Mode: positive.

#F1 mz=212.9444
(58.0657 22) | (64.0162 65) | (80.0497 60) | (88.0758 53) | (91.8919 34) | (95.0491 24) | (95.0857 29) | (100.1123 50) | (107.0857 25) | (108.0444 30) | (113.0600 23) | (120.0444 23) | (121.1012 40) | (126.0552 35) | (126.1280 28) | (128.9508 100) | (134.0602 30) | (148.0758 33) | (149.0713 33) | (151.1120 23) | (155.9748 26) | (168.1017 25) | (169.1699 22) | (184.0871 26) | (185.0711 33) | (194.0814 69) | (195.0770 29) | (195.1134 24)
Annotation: No formula scored well. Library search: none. RT 0.2 min.

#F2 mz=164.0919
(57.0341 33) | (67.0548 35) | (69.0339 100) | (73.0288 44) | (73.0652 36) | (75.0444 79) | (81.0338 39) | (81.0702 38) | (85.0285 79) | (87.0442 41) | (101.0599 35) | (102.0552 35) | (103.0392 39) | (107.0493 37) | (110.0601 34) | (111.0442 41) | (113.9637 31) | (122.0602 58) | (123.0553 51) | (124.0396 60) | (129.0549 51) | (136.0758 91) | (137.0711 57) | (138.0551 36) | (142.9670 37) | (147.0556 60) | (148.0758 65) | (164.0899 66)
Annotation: Losses from the precursor: H2O + NH3 to 129.0549, 3 H2O to 110.0601, C3H9NO2 to 73.0288. Ion formula C6H14NO4+; adduct and structure open. RT 0.4 min.

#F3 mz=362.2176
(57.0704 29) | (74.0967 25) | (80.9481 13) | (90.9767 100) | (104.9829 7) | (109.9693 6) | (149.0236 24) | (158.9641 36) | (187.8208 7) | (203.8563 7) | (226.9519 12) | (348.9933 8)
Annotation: Fragments with one fitting formula: 74.0967 C4H12N+, 57.0704 C4H9+. No formula scored well. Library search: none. RT 3.4 min.

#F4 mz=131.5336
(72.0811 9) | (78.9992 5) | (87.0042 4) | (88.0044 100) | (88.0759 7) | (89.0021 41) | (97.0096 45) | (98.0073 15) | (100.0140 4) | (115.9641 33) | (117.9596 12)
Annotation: No formula scored well. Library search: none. RT 8.2 min.

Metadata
Mass spectrometer: Q Exactive
Method: solvent blank
Run type: blank
